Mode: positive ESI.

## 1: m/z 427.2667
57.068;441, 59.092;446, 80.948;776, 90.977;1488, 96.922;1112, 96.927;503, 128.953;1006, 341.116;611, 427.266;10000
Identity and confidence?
Ion formula C21H40NaO7+; adduct and structure open. This ion alone may not settle the call. RT = 246 s

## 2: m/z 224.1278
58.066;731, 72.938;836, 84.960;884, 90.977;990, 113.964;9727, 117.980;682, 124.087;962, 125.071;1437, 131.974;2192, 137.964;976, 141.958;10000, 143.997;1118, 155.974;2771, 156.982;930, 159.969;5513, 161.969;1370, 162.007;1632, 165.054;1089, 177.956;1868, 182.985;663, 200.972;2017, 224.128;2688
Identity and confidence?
Best ion formula, uncertain: C12H18NO3+. A better scan would help confirm this. Much of the strong signal is not assigned to this ion. RT = 249 s

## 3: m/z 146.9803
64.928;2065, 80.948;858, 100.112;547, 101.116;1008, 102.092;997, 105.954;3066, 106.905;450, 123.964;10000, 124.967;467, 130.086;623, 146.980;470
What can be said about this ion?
Reads as inorganic or metal-containing ion. Confidence 0.80. RT = 249 s

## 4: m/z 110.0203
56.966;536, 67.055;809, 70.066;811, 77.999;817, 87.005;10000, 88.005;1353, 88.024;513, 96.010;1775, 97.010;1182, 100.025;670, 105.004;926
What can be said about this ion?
Reads as magnesium adduct ion (MgC2H4N3O+). A better scan would help confirm this. Confidence 0.89. RT = 250 s

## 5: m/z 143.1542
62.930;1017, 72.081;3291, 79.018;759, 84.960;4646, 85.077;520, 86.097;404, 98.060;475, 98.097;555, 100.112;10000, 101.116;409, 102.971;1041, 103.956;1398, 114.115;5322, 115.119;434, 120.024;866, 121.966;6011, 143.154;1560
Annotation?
Likely formula C8H18N2 ([M+H]+, ion C8H19N2+). Confidence 0.73. RT = 250 s.
Peak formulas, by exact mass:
- 143.154 C8H19N2+ (precursor)
- 100.112 C6H14N+ (C2H5N lost)
- 98.097 C6H12N+ (C2H7N lost)
- 86.097 C5H12N+ (C3H7N lost)
- 85.077 C4H9N2+ (C4H10 lost)
- 72.081 C4H10N+ (C4H9N lost)

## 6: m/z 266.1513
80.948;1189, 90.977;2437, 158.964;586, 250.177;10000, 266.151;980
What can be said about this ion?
Ion formula C13H25KNO2+; adduct and structure open. This ion alone may not settle the call. Much of the strong signal is not assigned to this ion. RT = 250 s

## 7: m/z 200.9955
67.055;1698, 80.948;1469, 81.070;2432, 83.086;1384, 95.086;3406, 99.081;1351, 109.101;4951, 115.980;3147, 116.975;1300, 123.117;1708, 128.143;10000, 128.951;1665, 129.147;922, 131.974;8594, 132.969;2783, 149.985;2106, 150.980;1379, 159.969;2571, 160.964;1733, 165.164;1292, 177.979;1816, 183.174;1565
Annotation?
Reads as metal adduct ion. Confidence 0.65. RT = 252 s

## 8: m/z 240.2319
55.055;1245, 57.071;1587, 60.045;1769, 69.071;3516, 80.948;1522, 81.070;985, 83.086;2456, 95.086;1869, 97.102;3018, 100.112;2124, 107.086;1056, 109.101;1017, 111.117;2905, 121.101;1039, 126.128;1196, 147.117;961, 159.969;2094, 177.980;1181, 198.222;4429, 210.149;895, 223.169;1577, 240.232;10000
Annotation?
Likely formula C15H29NO ([M+H]+, ion C15H30NO+). Confidence 0.82. RT = 252 s.
Peak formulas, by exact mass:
- 240.232 C15H30NO+ (precursor)
- 198.222 C13H28N+ (C2H2O lost)
- 126.128 C8H16N+ (C7H14O lost)
- 121.101 C9H13+ (C6H17NO lost)
- 111.117 C8H15+ (C7H15NO lost)
- 109.101 C8H13+ (C7H17NO lost)
- 107.086 C8H11+ (C7H19NO lost)
- 100.112 C6H14N+ (C9H16O lost)
- 97.102 C7H13+ (C8H17NO lost)
- 95.086 C7H11+ (C8H19NO lost)
- 83.086 C6H11+ (C9H19NO lost)
- 81.070 C6H9+ (C9H21NO lost)
- 69.071 C5H9+ (C10H21NO lost)
- 60.045 C2H6NO+ (C13H24 lost)
- 57.071 C4H9+ (C11H21NO lost)
- 55.055 C4H7+ (C11H23NO lost)

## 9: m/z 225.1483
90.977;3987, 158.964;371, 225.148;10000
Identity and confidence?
Ion formula C13H21O3+; adduct and structure open. A better scan would help confirm this. RT = 253 s

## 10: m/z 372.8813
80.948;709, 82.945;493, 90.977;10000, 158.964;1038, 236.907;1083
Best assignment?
Reads as inorganic or metal-containing ion. Confidence 0.80. RT = 254 s

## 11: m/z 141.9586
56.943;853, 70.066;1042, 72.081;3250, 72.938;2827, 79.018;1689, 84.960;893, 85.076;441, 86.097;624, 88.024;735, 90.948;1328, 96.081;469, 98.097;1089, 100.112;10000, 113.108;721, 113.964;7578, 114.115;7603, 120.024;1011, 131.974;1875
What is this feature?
Reads as inorganic or metal-containing ion. A better scan would help confirm this. Confidence 0.78. RT = 255 s

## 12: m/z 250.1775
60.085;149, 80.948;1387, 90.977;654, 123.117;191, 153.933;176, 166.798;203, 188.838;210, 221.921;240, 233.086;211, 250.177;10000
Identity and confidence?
Reads as inorganic or metal-containing ion. Confidence 0.80. RT = 255 s

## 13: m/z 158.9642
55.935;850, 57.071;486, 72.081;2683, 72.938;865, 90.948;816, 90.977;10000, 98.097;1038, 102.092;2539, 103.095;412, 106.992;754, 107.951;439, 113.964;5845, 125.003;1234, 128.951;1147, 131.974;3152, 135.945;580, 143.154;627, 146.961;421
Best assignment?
Reads as inorganic or metal-containing ion. Confidence 0.80. RT = 257 s

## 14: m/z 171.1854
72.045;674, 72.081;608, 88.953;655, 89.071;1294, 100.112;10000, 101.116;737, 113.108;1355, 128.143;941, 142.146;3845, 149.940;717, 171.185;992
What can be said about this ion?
Likely formula C10H22N2 ([M+H]+, ion C10H23N2+). Confidence 0.89. RT = 258 s.
Peak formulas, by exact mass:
- 171.185 C10H23N2+ (precursor)
- 128.143 C8H18N+ (C2H5N lost)
- 113.108 C6H13N2+ (C4H10 lost)
- 100.112 C6H14N+ (C4H9N lost)
- 72.081 C4H10N+ (C6H13N lost)
Possible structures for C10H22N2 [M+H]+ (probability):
- N,N,N',N'-tetraethylethene-1,2-diamine, CCN(C=CN(CC)CC)CC: 17%
- none of these: 83%

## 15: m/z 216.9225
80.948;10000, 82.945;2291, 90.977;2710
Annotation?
Reads as salt cluster ion (C2O2ClF3Na3+). Confidence 0.97. RT = 258 s

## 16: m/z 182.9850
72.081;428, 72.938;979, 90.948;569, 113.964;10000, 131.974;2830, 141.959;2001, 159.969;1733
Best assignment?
Reads as inorganic or metal-containing ion. Confidence 0.80. RT = 259 s

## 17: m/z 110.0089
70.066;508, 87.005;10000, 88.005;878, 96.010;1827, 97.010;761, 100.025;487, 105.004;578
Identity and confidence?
Reads as magnesium adduct ion (MgC3H4NO2+). Confidence 0.94. RT = 260 s

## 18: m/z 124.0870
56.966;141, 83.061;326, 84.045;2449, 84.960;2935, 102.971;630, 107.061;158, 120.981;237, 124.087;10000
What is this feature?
Best ion formula, uncertain: C6H10N3+. The call may need more than this one scan. RT = 265 s

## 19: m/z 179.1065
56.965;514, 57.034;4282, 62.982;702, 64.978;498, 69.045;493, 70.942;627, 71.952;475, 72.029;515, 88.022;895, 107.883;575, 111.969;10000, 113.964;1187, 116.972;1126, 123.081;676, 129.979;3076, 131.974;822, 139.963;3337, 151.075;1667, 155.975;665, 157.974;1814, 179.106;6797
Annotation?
Ion formula C11H15O2+; adduct and structure open. A better scan would help confirm this. Much of the strong signal is not assigned to this ion. RT = 268 s

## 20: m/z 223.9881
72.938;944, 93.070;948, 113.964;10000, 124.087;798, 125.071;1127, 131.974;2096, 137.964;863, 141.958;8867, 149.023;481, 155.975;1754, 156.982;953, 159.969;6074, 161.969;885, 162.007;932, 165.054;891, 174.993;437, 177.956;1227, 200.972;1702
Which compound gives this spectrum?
Reads as inorganic or metal-containing ion. Confidence 0.80. RT = 268 s

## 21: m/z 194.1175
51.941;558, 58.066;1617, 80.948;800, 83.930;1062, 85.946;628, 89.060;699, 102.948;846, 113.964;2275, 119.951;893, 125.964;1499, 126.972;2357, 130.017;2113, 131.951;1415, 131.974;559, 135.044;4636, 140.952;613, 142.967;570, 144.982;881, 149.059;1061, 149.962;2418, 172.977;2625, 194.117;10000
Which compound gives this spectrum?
Ion formula C11H16NO2+; adduct and structure open. A better scan would help confirm this. RT = 268 s

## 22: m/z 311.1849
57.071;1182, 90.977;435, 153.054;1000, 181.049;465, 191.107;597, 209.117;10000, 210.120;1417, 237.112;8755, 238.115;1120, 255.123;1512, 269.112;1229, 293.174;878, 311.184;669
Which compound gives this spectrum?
Likely formula C17H26O5 ([M+H]+, ion C17H27O5+). Confidence 0.81. RT = 271 s.
Peak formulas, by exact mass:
- 311.184 C17H27O5+ (precursor)
- 293.174 C17H25O4+ (H2O lost)
- 255.123 C13H19O5+ (C4H8 lost)
- 237.112 C13H17O4+ (C4H10O lost)
- 209.117 C12H17O3+ (C5H10O2 lost)
- 191.107 C12H15O2+ (C5H12O3 lost)
- 181.049 C9H9O4+ (C8H18O lost)
- 153.054 C8H9O3+ (C9H18O2 lost)
- 57.071 C4H9+

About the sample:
Sample origin: Homo sapiens
Mass spectrometer: Q Exactive
Material: blood plasma
Dataset: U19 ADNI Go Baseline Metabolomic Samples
